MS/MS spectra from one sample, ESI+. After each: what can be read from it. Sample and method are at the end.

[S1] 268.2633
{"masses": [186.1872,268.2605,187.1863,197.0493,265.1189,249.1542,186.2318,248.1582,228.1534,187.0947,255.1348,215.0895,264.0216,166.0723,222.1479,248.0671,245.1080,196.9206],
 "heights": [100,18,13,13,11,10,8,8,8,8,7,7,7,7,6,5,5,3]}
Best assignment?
The ion is C17H34NO+. A better scan would help confirm this. Some main peaks are unassigned, so the spectrum may be mixed. Observed at 447 s.

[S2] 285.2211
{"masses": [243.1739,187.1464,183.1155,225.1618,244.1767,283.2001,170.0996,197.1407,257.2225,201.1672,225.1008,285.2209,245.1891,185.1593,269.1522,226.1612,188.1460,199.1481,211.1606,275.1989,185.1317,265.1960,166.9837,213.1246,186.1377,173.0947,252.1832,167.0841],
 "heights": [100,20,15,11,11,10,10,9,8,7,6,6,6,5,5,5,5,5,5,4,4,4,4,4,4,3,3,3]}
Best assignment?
Ion formula probably C20H29O+. A better scan would help confirm this. Observed at 466 s.
Candidates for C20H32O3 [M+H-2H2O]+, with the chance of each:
  0.30 CC1=CC(=O)CC2C1(C)CCC(C)C2(C)CCC(C)CC(=O)O
  0.70 something else
Assigned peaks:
  185.1317: C14H17+
  199.1481: C15H19+ loss of C5H10O
  243.1739: C17H23O+ loss of C3H6
  245.1891: C17H25O+ loss of C3H4
  285.2209: C20H29O+ precursor

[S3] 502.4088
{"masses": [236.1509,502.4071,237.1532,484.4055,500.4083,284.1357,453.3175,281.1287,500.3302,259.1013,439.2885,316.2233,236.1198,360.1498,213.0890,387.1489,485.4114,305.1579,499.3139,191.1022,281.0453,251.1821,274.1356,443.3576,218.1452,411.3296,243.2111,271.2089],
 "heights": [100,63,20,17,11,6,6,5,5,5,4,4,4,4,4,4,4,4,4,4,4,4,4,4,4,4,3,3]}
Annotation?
Ion formula probably C28H56NO6+. A better scan would help confirm this. Observed at 457 s.

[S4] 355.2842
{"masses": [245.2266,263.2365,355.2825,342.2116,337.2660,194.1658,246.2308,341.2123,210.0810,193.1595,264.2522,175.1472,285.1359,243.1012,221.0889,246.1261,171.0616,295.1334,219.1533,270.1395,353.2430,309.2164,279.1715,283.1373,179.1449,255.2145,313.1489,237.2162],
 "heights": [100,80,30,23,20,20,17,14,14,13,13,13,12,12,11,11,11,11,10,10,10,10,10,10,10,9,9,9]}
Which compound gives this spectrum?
Tentatively the lipid MG 18:2 (C21H38O4, [M+H]+). Observed at 461 s.
Assigned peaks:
  175.1472: C13H19+
  193.1595: C13H21O+
  245.2266: C18H29+
  263.2365: C18H31O+ loss of C3H8O3
  355.2825: C21H39O4+ precursor

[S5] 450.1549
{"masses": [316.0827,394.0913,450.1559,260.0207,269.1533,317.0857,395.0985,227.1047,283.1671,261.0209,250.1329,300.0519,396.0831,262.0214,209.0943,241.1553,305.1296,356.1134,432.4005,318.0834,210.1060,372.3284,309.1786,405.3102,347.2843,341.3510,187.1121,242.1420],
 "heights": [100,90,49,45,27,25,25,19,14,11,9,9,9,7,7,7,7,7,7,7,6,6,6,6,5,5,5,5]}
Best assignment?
Ion formula probably C26H28NO2S2+. Observed at 456 s.
Assigned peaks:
  187.1121: C13H15O+
  260.0207: C13H10NOS2+
  269.1533: C18H21O2+
  300.0519: C16H14NOS2+
  316.0827: C17H18NOS2+
  356.1134: C20H22NOS2+ loss of C6H6O
  394.0913: C22H20NO2S2+ loss of C4H8
  450.1559: C26H28NO2S2+ precursor

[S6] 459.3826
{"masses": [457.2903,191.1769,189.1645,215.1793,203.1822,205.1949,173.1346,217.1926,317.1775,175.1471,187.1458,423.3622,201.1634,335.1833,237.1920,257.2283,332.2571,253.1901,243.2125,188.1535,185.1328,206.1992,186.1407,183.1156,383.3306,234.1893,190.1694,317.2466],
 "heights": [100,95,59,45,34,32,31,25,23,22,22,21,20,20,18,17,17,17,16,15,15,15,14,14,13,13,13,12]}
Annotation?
Ion formula probably C30H51O3+. Some main peaks are unassigned, so the spectrum may be mixed. Observed at 465 s.

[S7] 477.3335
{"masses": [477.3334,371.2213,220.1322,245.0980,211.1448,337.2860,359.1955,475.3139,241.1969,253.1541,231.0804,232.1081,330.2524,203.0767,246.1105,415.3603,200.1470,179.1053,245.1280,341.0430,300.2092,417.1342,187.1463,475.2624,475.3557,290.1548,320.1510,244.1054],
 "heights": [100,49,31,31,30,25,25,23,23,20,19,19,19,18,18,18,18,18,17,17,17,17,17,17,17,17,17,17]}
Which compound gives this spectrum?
The ion is C30H46NaO3+. Another ion of the same compound would help confirm this. Observed at 460 s.

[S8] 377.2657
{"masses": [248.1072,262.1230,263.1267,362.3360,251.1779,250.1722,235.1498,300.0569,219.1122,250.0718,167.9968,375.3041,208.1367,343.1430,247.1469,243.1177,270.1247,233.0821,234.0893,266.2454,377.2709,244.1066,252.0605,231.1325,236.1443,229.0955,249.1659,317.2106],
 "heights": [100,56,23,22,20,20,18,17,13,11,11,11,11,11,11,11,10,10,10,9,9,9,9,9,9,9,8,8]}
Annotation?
Ion formula probably C21H38NaO4+. Another ion of the same compound would help confirm this. Some main peaks are unassigned, so the spectrum may be mixed. Observed at 462 s.

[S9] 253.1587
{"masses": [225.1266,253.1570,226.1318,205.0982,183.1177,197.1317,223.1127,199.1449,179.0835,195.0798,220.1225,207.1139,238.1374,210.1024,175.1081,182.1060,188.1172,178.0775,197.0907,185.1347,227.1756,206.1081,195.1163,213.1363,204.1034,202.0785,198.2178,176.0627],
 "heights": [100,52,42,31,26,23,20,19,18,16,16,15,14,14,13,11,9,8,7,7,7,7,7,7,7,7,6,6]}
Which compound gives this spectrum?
Ion formula probably C18H21O+. Observed at 461 s.

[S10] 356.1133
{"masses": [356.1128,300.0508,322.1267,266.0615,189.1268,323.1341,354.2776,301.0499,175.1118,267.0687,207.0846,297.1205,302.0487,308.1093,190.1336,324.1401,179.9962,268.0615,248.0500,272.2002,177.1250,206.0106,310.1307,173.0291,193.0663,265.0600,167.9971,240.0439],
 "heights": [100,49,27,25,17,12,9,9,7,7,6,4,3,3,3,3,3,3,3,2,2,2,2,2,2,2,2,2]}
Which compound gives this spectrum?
Likely formula C20H21NOS2 ([M+H]+, ion C20H22NOS2+). Observed at 464 s.
Assigned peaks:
  175.1118: C12H15O+
  189.1268: C13H17O+
  207.0846: C12H15OS+
  300.0508: C16H14NOS2+ loss of C4H8
  308.1093: C19H18NOS+ loss of CH4S
  322.1267: C20H20NOS+ loss of H2S
  323.1341: C20H21NOS+•
  356.1128: C20H22NOS2+ precursor

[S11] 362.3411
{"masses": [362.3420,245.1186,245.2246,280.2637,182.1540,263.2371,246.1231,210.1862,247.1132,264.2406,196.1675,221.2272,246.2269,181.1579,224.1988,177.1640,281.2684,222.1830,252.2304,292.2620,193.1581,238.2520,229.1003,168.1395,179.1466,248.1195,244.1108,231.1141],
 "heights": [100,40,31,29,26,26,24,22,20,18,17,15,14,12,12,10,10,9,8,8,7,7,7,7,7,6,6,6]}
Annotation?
Likely formula C24H43NO ([M+H]+, ion C24H44NO+). Observed at 463 s.

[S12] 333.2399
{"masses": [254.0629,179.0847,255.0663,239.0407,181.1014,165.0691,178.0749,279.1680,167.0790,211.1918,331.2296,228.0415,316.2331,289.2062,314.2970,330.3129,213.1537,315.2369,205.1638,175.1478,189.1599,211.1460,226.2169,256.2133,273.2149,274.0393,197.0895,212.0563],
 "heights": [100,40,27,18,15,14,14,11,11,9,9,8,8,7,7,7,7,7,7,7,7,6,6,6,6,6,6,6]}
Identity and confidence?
Ion formula probably C19H34NaO3+. Another ion of the same compound would help confirm this. Some main peaks are unassigned, so the spectrum may be mixed. Observed at 452 s.

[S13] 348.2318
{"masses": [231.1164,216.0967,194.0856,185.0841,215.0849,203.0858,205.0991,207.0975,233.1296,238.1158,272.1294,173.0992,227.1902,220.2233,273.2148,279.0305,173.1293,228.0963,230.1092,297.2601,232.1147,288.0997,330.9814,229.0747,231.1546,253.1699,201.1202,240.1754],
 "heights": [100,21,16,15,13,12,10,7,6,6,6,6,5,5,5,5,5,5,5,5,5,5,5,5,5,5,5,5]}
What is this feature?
Likely formula C24H29NO ([M+H]+, ion C24H30NO+). Observed at 462 s.
Candidates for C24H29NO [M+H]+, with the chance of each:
  0.50 Dexclamol, CC(C)C1(O)CCN2CC3c4ccccc4CCc4cccc(c43)C2C1
  0.11 CCCCC(=O)C(CC)c1ccc2c3c1-c1ccccc1CC3NCC2
  0.05 CCC(C(=O)C(C)(C)C)c1ccc2c3c1-c1ccccc1CC3NCC2
  0.34 something else
Assigned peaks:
  185.0841: C12H11NO+•
  203.0858: C16H11+
  231.1164: C18H15+
  240.1754: C17H22N+

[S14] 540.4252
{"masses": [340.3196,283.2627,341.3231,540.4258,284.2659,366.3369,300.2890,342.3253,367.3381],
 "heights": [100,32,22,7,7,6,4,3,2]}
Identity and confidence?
Likely formula C31H57NO6 ([M+H]+, ion C31H58NO6+). Class: Fatty Acyls. Observed at 449 s.
Candidates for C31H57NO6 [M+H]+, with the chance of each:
  0.23 CCCCCCCCCCCCCCCC(=O)OCCN1C(C)(C)CC(OC(=O)CCC(=O)O)CC1(C)C (in silico)
  0.77 something else
Assigned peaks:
  283.2627: C18H35O2+
  340.3196: C21H42NO2+
  366.3369: C23H44NO2+
  540.4258: C31H58NO6+ precursor

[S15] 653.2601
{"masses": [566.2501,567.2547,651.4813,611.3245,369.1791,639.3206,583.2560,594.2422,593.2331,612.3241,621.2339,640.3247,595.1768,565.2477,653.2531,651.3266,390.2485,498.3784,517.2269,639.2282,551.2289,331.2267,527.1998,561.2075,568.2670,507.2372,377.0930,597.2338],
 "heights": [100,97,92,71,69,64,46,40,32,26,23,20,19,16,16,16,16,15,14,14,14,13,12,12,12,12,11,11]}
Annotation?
Ion formula probably C36H37N4O8+. Another ion of the same compound would help confirm this. Observed at 467 s.

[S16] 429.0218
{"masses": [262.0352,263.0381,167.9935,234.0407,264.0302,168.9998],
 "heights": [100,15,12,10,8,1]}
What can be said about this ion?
Candidate ion formulas, none certain: C10H15N4O11P2+, score 0.09. Observed at 454 s.

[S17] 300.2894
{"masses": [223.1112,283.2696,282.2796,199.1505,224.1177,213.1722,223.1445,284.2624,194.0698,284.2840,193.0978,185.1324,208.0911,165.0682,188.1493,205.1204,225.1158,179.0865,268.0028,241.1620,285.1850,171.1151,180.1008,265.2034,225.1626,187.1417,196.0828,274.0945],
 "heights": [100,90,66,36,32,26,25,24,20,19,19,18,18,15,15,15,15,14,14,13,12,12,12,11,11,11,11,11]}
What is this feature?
The ion is C18H38NO2+. Some main peaks are unassigned, so the spectrum may be mixed. Observed at 450 s.

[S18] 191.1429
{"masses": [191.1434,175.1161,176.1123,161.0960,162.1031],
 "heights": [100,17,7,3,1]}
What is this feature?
Likely formula C13H18O ([M+H]+, ion C13H19O+). Observed at 447 s.

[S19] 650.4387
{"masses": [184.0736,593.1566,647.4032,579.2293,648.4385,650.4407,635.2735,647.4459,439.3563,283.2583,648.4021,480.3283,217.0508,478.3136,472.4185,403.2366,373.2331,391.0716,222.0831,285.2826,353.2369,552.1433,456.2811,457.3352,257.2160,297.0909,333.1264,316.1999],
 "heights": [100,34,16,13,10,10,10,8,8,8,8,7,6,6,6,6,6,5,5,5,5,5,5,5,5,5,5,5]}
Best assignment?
Likely the lipid PC 25:1;O (C33H64NO9P, [M+H]+). Observed at 454 s.
Assigned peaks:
  184.0736: C5H15NO4P+
  373.2331: C16H38O7P+

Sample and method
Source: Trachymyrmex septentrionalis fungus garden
Mass spectrometer: maXis
Method: C18 reversed phase, ESI, maXis Q-TOF
Extract: dichloromethane/methanol
Material: fungus garden
Project: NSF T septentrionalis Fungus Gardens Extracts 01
